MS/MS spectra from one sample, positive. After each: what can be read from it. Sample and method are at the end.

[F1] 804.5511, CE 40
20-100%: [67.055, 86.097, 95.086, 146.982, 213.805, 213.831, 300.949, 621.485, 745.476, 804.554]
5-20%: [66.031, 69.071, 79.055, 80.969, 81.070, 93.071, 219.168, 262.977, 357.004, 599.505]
Fragment formulas: 146.982 C2H5NaO4P+, 86.097 C5H12N+. Ion formula C44H80NNaO8P+; adduct and structure open. Likely class: Glycerophospholipids. Estimated probability 0.94. Retention 8.1 min.

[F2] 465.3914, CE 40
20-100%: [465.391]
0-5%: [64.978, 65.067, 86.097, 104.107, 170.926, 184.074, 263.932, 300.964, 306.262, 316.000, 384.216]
Fragments with one fitting formula: 104.107 C5H14NO+, 86.097 C5H12N+. Possible markers: 104.107 (choline). Retention 8.1 min.

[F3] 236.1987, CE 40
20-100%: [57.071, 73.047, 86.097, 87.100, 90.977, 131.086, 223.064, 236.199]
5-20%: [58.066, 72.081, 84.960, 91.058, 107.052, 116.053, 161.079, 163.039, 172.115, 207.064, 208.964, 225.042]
Ion formula C13H27NNaO+; adduct and structure open. Another ion of the same compound would help confirm this. Retention 8.1 min.

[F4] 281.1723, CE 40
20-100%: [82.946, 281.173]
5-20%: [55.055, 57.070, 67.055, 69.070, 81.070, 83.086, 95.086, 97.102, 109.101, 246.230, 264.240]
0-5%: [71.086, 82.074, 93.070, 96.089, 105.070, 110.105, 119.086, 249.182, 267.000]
C14H26NaO4+; most likely C14H26O4 as [M+Na]+. No structure assigned. Estimated probability 0.74. The spectrum may be mixed. Retention 8.0 min.

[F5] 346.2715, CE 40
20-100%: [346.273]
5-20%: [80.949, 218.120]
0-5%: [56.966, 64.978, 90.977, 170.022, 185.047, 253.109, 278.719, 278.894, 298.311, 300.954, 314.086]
Tentative composition C20H37NNaO2+. Another ion of the same compound would help confirm this. Retention 8.1 min.

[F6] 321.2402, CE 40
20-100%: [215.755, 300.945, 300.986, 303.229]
Neutral losses: H2O to 303.229. Tentative composition C18H34NaO3+. Possibly formed in the source. The spectrum may be mixed. Retention 8.1 min.

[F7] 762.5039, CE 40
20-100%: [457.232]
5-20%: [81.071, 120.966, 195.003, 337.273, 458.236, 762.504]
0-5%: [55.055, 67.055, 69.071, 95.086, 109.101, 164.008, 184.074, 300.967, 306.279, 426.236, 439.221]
Tentatively LNAPE 18:2/N-18:2, CCCCCC=CCC=CCCCCCCCC(=O)NCCOP(=O)(O)OCC(O)COC(=O)CCCCCCCC=CCC=CCCCCC or a related isomer (C41H74NO8P, [M+Na]+). Likely class: Glycerophospholipids. Estimated probability 0.54. Retention 8.1 min.
Structure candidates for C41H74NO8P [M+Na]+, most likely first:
- 54% LNAPE 18:2/N-18:2, CCCCCC=CCC=CCCCCCCCC(=O)NCCOP(=O)(O)OCC(O)COC(=O)CCCCCCCC=CCC=CCCCCC
- 46% other

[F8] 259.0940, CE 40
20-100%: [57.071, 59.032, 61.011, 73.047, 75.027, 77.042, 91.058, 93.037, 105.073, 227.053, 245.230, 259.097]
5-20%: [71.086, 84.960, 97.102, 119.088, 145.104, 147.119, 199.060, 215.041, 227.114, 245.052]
Fragments with one fitting formula: 97.102 C7H13+, 71.086 C5H11+, 57.071 C4H9+. The spectrum may be mixed. Retention 8.1 min.

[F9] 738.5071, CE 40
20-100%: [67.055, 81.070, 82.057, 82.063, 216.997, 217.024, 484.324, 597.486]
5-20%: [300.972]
Ion formula C41H73NO8P+; adduct and structure open. The spectrum may be mixed. Retention 8.1 min.

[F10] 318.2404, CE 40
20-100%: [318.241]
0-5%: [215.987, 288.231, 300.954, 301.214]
Neutral losses: NH3 to 301.214, CH2O to 288.231. Tentative composition C18H33NNaO2+. Another ion of the same compound would help confirm this. Retention 8.1 min.

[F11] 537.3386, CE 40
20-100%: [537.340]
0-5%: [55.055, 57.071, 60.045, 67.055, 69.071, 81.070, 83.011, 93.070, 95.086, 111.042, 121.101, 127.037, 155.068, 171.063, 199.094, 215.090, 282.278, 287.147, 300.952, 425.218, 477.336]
Assigned ions: 199.094 C8H16NaO4+, 127.037 C4H8NaO3+, 111.042 C4H8NaO2+. C28H50NaO8+; most likely C28H50O8 as [M+Na]+. No structure assigned. Estimated probability 0.78. Retention 8.1 min.
Structure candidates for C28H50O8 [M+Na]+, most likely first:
- 49% CC(C)(C)CC(C)(C)c1ccc(OCCOCCOCCOCCOCCOCCOCCO)cc1
- 5% CCCCCC(C)(C)c1ccc(OCCOCCOCCOCCOCCOCCOCCO)cc1
- 46% other

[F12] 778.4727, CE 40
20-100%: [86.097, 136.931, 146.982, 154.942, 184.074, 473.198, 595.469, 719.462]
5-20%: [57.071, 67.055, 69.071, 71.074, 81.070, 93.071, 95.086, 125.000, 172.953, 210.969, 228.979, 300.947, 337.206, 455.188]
Fragments with one fitting formula: 95.086 C7H11+, 93.071 C7H9+, 86.097 C5H12N+, 81.070 C6H9+, 67.055 C5H7+. The spectrum may be mixed. Retention 8.1 min.

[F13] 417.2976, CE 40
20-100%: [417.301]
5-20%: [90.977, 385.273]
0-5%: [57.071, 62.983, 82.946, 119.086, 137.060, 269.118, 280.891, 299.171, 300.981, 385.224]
Neutral losses: CH4O to 385.273. Fragments with one fitting formula: 137.060 C8H9O2+, 119.086 C9H11+. Retention 8.1 min.

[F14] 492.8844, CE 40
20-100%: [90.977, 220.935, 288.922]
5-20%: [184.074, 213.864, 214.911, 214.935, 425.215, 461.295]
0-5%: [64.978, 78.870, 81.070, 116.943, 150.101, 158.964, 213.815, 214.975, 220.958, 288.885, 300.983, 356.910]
Likely inorganic or metal-containing ion. Estimated probability 0.80. The spectrum may be mixed. Retention 8.1 min.

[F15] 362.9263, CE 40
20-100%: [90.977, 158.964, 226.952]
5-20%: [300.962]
Likely inorganic or metal-containing ion. Estimated probability 0.80. Retention 8.1 min.

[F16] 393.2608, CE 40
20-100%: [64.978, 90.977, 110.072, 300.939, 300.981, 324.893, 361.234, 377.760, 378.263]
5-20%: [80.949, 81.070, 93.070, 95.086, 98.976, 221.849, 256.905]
Fragments with one fitting formula: 110.072 C5H8N3+, 95.086 C7H11+, 93.070 C7H9+, 81.070 C6H9+. Possible markers: 110.072 (histidine immonium). The spectrum may be mixed. Retention 8.0 min.

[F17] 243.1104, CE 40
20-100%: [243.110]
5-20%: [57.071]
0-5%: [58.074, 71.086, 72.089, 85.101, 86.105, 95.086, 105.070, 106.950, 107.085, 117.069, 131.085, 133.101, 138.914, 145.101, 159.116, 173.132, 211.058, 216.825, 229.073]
Ion formula C12H16N2NaO2+; adduct and structure open. Another ion of the same compound would help confirm this. Retention 8.1 min.

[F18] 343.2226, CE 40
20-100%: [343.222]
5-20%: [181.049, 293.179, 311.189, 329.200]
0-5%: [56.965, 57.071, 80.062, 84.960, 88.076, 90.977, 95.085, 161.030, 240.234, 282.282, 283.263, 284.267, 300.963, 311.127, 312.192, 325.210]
Fragments with one fitting formula: 95.085 C7H11+, 88.076 C4H10NO+, 57.071 C4H9+. Retention 8.1 min.

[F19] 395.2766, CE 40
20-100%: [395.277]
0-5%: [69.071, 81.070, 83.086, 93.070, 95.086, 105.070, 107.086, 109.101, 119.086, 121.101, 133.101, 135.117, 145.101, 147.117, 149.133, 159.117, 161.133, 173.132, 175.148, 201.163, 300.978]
Fragments with one fitting formula: 161.133 C12H17+, 159.117 C12H15+, 147.117 C11H15+, 95.086 C7H11+, 81.070 C6H9+. Formula candidates: C27H39S+ (96% of fragment height); C21H40NaO5+ (96% of fragment height). Retention 8.0 min.

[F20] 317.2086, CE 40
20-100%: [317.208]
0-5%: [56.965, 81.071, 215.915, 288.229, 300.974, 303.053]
Ion formula C18H30NaO3+; adduct and structure open. Another ion of the same compound would help confirm this. Retention 8.1 min.

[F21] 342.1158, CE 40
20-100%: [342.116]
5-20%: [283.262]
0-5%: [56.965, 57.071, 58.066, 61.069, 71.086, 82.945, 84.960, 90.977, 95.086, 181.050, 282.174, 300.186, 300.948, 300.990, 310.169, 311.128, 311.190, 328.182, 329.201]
Fragments with one fitting formula: 95.086 C7H11+, 71.086 C5H11+, 58.066 C3H8N+, 57.071 C4H9+. Retention 8.1 min.

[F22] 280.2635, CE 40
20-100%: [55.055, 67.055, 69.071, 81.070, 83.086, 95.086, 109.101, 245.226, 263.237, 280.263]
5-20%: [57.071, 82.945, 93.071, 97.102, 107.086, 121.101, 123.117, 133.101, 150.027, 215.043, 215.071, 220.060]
Neutral losses: NH3 to 263.237, H2O + NH3 to 245.226. Ion formula C18H34NO+; adduct and structure open. Likely class: Fatty Acyls. Estimated probability 1.00. Retention 8.1 min.

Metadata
Source: Triticum aestivum
Mass spectrometer: Thermo Q Exactive HF-X Orbitrap
Method: positive polarity, C18
Extract: 80% methanol
Material: grain
Strain: Zhengmai 7698
Run details: sample source: wheat grains; chromatography: Reversed phase; Thermo Hypersil GOLD C18 (100 x 2.1mm, 1.9um)
Title: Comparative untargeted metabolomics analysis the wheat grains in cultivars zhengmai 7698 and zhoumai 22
